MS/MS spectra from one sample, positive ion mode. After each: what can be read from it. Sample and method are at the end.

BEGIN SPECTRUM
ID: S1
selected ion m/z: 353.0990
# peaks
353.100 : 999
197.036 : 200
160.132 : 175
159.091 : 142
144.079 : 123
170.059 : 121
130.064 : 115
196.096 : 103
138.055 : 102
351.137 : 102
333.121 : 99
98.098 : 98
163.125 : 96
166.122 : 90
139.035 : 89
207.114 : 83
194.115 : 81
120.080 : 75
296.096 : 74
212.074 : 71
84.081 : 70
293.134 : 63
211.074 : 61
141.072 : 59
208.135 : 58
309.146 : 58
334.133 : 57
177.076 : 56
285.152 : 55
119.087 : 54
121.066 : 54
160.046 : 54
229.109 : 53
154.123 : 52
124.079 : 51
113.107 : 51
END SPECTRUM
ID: Formula candidates: C16H21N2O3S2+ 0.11. Fragments with one fitting formula: 166.122 C10H16NO+, 159.091 C10H11N2+, 144.079 C10H10N+, 138.055 C7H8NO2+, 130.064 C9H8N+, 120.080 C8H10N+, 113.107 C6H13N2+, 84.081 C5H10N+. Retention time: 3.4 min.

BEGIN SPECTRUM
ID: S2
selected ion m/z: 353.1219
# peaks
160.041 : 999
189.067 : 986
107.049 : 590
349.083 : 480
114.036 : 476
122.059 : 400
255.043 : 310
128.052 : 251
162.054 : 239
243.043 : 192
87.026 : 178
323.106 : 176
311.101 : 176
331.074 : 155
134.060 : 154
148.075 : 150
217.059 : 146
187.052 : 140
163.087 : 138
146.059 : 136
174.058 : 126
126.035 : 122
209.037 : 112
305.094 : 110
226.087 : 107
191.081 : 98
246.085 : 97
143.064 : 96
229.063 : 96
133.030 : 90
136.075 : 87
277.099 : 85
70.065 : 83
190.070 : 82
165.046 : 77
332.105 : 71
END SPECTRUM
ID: Fragments with one fitting formula: 70.065 C4H8N+. Retention time: 3.0 min.

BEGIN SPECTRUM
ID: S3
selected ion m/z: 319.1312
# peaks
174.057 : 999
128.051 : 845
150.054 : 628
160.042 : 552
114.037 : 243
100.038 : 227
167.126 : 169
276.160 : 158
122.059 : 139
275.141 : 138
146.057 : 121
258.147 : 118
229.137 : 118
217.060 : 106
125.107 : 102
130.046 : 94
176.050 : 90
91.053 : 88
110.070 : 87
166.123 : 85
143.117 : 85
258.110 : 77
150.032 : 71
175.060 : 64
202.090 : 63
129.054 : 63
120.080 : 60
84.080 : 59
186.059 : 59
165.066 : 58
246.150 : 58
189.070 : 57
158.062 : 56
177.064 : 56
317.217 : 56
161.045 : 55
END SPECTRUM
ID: Formula candidates: C13H23N2O5S+ 0.10. Mass differences fit CO2 to 275.141. Fragments with one fitting formula: 125.107 C7H13N2+, 120.080 C8H10N+, 110.070 C5H8N3+, 100.038 C4H6NO2+, 91.053 C7H7+, 84.080 C5H10N+. Retention time: 3.0 min.

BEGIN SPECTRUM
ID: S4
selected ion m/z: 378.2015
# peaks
315.170 : 999 (C18H23N2O3+)
162.054 : 856 (C9H8NO2+)
209.127 : 688 (C11H17N2O2+)
154.120 : 383
134.058 : 377
194.117 : 264 (C11H16NO2+)
233.167 : 199
378.202 : 196 (precursor)
129.101 : 192 (C6H13N2O+)
316.174 : 163
120.078 : 134
210.128 : 132
133.026 : 125
139.038 : 119 (C7H7O3+)
107.049 : 117 (C7H7O+)
86.095 : 114
110.072 : 110
376.203 : 97
116.070 : 91 (C5H10NO2+)
163.058 : 91
155.121 : 82
136.075 : 77 (C8H10NO+)
200.070 : 76 (C12H10NO2+)
164.069 : 71 (C9H10NO2+)
188.070 : 71 (C11H10NO2+)
187.099 : 71
211.146 : 70 (C16H19+)
186.092 : 69
103.054 : 68 (C8H7+)
130.069 : 68
138.054 : 66 (C7H8NO2+)
149.071 : 65 (C8H9N2O+)
123.092 : 64
192.060 : 64 (C5H10N3O5+)
232.116 : 64 (C10H18NO5+)
225.085 : 63 (C10H13N2O4+)
END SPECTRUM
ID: Tentative composition C19H28N3O5+. Retention time: 2.8 min.

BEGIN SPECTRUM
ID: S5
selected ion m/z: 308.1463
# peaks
308.146 : 999 (precursor)
96.043 : 283 (C5H6NO+)
247.075 : 244
248.124 : 219 (C12H19NNaO3+)
107.048 : 103 (C7H7O+)
272.125 : 83
130.086 : 81 (C6H12NO2+)
146.059 : 66 (C9H8NO+)
219.079 : 64
86.096 : 60 (C5H12N+)
237.090 : 43
191.083 : 42
168.103 : 40
155.030 : 36 (C5H8NaO4+)
97.047 : 34
188.070 : 33 (C11H10NO2+)
263.175 : 33
265.084 : 32
233.066 : 32
168.139 : 32
110.059 : 30 (C6H8NO+)
290.133 : 29
121.031 : 29
136.075 : 29 (C8H10NO+)
145.063 : 28 (C10H9O+)
249.125 : 28
130.063 : 26
132.102 : 25 (C6H14NO2+)
124.074 : 25
210.115 : 24
166.084 : 23 (C7H13NNaO2+)
266.098 : 23 (C11H17NNaO5+)
147.042 : 22 (C9H7O2+)
171.042 : 22 (C11H7O2+)
238.113 : 22
275.067 : 22
END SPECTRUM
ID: Tentative composition C14H23NNaO5+. Retention time: 3.4 min.

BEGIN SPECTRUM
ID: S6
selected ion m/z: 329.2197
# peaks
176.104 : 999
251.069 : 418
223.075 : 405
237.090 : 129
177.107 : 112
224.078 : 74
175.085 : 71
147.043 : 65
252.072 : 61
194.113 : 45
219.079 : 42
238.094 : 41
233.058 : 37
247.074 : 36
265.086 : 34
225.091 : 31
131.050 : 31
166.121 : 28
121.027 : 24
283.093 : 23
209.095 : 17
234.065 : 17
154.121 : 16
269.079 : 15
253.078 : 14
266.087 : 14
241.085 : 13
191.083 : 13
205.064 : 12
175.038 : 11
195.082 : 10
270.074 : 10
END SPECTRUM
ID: The ion is C18H30N2NaO2+. Much of the strong signal is not assigned to this ion. Retention time: 3.6 min.

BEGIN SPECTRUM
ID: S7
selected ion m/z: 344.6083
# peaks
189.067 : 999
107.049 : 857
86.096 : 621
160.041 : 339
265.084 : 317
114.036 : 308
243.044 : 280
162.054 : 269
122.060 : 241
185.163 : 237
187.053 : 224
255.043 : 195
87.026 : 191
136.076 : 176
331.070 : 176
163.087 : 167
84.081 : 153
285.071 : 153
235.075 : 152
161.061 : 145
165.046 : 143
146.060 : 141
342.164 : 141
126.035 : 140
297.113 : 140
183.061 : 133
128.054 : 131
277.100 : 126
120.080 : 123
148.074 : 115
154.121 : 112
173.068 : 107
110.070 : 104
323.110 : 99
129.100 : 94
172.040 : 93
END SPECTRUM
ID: Fragments with one fitting formula: 122.060 C7H8NO+, 120.080 C8H10N+, 110.070 C5H8N3+, 86.096 C5H12N+, 84.081 C5H10N+. Retention time: 3.0 min.

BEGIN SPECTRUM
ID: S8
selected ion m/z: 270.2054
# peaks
180.137 : 999 (C11H18NO+)
198.148 : 407 (C11H20NO2+)
154.122 : 348 (C9H16NO+)
137.095 : 177 (C9H13O+)
181.140 : 91
119.084 : 63 (C9H11+)
95.084 : 56 (C7H11+)
152.143 : 55 (C10H18N+)
109.101 : 53 (C8H13+)
155.125 : 42
91.054 : 25
199.147 : 22
169.075 : 19
99.045 : 18
182.095 : 17
96.087 : 17
166.120 : 16
270.206 : 15 (precursor)
67.054 : 15
167.071 : 15
138.096 : 12
112.111 : 12
70.064 : 11
172.077 : 11
154.068 : 11
180.096 : 10
138.126 : 10
END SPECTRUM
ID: Tentative composition C15H28NO3+. Retention time: 3.1 min.

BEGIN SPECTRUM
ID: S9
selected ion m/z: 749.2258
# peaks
323.106 : 999
311.101 : 796
189.068 : 516
349.086 : 432
122.058 : 403 (C7H8NO+)
339.098 : 284
191.084 : 280
174.057 : 262 (C7H12NO2S+)
529.175 : 250
366.108 : 238
160.042 : 231 (C6H10NO2S+)
324.107 : 189
312.104 : 173
338.112 : 166
217.059 : 144
340.129 : 139
229.063 : 115
556.187 : 110
546.203 : 107
530.179 : 102
295.110 : 89
325.105 : 87
470.137 : 85
350.089 : 84
498.129 : 76
277.100 : 73
207.074 : 70 (C10H11N2O3+)
515.154 : 68
688.202 : 66
190.072 : 64
163.087 : 62
305.098 : 58
321.089 : 57
283.107 : 53
275.067 : 53
356.116 : 53
END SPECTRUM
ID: Likely formula C32H40N6O11S2 ([M+H]+, ion C32H41N6O11S2+). Retention time: 3.0 min.
Chance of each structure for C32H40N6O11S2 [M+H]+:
CC1(C)SC(C(NC(=O)C(NC(=O)C(NC(=O)C(N)c2ccc(O)cc2)C2NC(C(=O)O)C(C)(C)S2)c2ccc(O)cc2)C(=O)O)NC1C(=O)O: 35%
CC1(C)SC(CNC(=O)C(NC(=O)C(NC(=O)C(NC(=O)O)c2ccc(O)cc2)C2NC(C(=O)O)C(C)(C)S2)c2ccc(O)cc2)NC1C(=O)O (in silico): 6%
CC1(C)SC(CN(C(=O)O)C(=O)C(NC(=O)C(NC(=O)C(N)c2ccc(O)cc2)C2NC(C(=O)O)C(C)(C)S2)c2ccc(O)cc2)NC1C(=O)O (in silico): 3%
none of these: 56%

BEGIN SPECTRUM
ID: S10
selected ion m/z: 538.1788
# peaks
174.057 : 999 (C7H12NO2S+)
332.110 : 896
159.058 : 516 (C6H11N2OS+)
183.058 : 317 (C8H11N2OS+)
160.042 : 275 (C6H10NO2S+)
333.112 : 247
128.052 : 246 (C6H10NS+)
334.106 : 133
189.069 : 127
389.127 : 118
536.229 : 115
349.084 : 112 (C16H17N2O5S+)
122.060 : 112 (C7H8NO+)
258.091 : 107
120.079 : 106 (C8H10N+)
187.143 : 90 (C9H19N2O2+)
146.061 : 86
201.068 : 77
280.120 : 73
139.082 : 72
323.109 : 71
175.059 : 69
129.102 : 66 (C6H13N2O+)
85.038 : 64
136.076 : 63
84.081 : 63
243.113 : 61
215.140 : 59
535.249 : 57
245.121 : 55 (C12H21O3S+)
188.147 : 53
84.044 : 53 (C4H6NO+)
86.097 : 52 (C5H12N+)
286.101 : 52
114.036 : 49 (C5H8NS+)
226.120 : 49 (C7H20N3O3S+)
END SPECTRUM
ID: Likely formula C23H31N5O6S2 ([M+H]+, ion C23H32N5O6S2+). Retention time: 3.3 min.
Chance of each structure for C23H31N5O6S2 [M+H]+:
CC1(C)SC(CNC(=O)C2N3C(=O)C(NC(=O)C(N)c4ccc(O)cc4)C3SC2(C)C)NC1C(=O)O (in silico): 23%
none of these: 77%

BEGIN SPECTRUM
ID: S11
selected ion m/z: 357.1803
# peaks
120.080 : 999 (C8H10N+)
146.059 : 872 (C9H8NO+)
96.044 : 845 (C5H6NO+)
357.180 : 619 (precursor)
166.086 : 235 (C9H12NO2+)
103.056 : 133
128.049 : 130 (C9H6N+)
192.065 : 126 (C10H10NO3+)
130.063 : 114 (C9H8N+)
121.083 : 110
208.134 : 109
84.077 : 108
355.162 : 98
147.065 : 92 (C6H11O4+)
167.088 : 88
131.046 : 82
162.092 : 76
152.070 : 71 (C8H10NO2+)
189.069 : 71 (C15H9+)
110.058 : 69 (C6H8NO+)
153.053 : 68
298.109 : 68
180.101 : 68 (C10H14NO2+)
229.085 : 65 (C14H13O3+)
160.042 : 65
129.102 : 64 (C6H13N2O+)
246.097 : 64
69.069 : 63 (C5H9+)
86.096 : 63 (C5H12N+)
164.073 : 62
202.084 : 62
187.077 : 61
201.080 : 61
252.103 : 59
259.149 : 58
159.091 : 58 (C10H11N2+)
END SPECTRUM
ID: Likely formula C20H24N2O4 ([M+H]+, ion C20H25N2O4+). Class: Carboxylic acids and derivatives. Retention time: 3.2 min.

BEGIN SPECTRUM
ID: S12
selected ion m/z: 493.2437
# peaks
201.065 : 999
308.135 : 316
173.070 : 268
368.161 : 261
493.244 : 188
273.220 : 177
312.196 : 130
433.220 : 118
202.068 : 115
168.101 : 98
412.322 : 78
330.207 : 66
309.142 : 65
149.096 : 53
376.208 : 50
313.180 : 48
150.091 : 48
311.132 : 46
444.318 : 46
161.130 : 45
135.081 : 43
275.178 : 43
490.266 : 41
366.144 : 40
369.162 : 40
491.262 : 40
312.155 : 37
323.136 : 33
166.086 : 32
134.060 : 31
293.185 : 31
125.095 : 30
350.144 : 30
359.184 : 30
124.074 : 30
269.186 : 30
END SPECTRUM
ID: Formula candidates: C27H33N4O5+ 0.10. Mass differences fit C2H4O2 to 433.220. Retention time: 4.5 min.

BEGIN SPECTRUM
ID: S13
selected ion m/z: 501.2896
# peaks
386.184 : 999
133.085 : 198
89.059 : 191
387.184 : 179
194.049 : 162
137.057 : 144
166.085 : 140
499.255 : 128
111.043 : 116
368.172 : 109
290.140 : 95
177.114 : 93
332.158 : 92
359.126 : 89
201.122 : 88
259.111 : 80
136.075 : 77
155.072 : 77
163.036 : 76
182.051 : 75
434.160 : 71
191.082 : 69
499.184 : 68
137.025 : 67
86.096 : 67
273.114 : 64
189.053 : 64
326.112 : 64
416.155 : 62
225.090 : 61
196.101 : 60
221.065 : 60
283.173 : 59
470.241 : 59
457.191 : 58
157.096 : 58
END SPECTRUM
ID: Fragments with one fitting formula: 89.059 C4H9O2+, 86.096 C5H12N+. Retention time: 3.7 min.

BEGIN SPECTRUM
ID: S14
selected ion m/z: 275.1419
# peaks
128.052 : 999 (C6H10NS+)
174.057 : 635 (C7H12NO2S+)
100.038 : 161 (C4H6NO2+)
102.091 : 124 (C5H12NO+)
275.140 : 93 (precursor)
143.117 : 89 (C7H15N2O+)
129.055 : 76
229.135 : 75 (C11H21N2OS+)
146.062 : 73 (C6H12NOS+)
130.048 : 63 (C5H8NO3+)
113.028 : 51
175.062 : 35
95.071 : 34
86.005 : 32
87.025 : 30
161.033 : 29
102.035 : 28
176.053 : 26
144.120 : 23
70.065 : 23
94.064 : 23
84.081 : 17
120.083 : 17
160.042 : 15
104.053 : 13
213.076 : 13
273.125 : 12
160.075 : 12
203.083 : 12
101.042 : 11
161.094 : 11
173.071 : 11
171.085 : 10
136.038 : 10
END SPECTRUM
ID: Tentative composition C12H23N2O3S+. Retention time: 2.9 min.

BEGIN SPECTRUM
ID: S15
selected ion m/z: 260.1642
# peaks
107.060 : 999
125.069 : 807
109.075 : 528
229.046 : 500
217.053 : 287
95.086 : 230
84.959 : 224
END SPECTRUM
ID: Unassigned. Retention time: 4.4 min.

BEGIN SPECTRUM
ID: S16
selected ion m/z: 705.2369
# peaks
323.106 : 999
311.101 : 670
189.068 : 418
349.084 : 322
122.059 : 293 (C7H8NO+)
339.096 : 264
160.041 : 249
366.106 : 230
529.173 : 210
191.084 : 183
324.105 : 146
174.057 : 142 (C7H12NO2S+)
338.111 : 138
312.105 : 133
217.059 : 123
340.131 : 107
556.186 : 102
321.089 : 86
295.111 : 79
546.197 : 76
470.134 : 70
530.182 : 67
350.091 : 62
305.096 : 60
229.061 : 53 (C12H9N2O3+)
498.128 : 52
340.102 : 49
190.050 : 48
275.069 : 48
277.099 : 48
128.051 : 47 (C6H10NS+)
380.122 : 44
689.226 : 43
367.110 : 42
531.179 : 42
688.206 : 42 (C31H38N5O9S2+)
END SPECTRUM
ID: [M+H]+ of C31H40N6O9S2; a weak lead is CC1(C)SC(CNC(=O)C(NC(=O)C(NC(=O)C(N)c2ccc(O)cc2)C2NC(C(=O)O)C(C)(C)S2)c2ccc(O)cc2)NC1C(=O)O or something close to it. Class: Carboxylic acids and derivatives. Retention time: 3.0 min.
Chance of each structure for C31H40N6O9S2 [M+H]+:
CC1(C)SC(CNC(=O)C(NC(=O)C(NC(=O)C(N)c2ccc(O)cc2)C2NC(C(=O)O)C(C)(C)S2)c2ccc(O)cc2)NC1C(=O)O: 39%
none of these: 61%

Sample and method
Source: Homo sapiens
Instrument: maXis
Preparation in this study: Feces extracted in 50% MeOH with sulfamethazine, diluted 10x, C18 reversed-phase UHPLC on a Bruker maXis Impact QTOF.
Material: feces
Clinical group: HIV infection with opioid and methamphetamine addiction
Treatment: no buffer
Extract: 50% methanol
Method: C18 RP-UHPLC, Bruker maXis Impact
Dataset: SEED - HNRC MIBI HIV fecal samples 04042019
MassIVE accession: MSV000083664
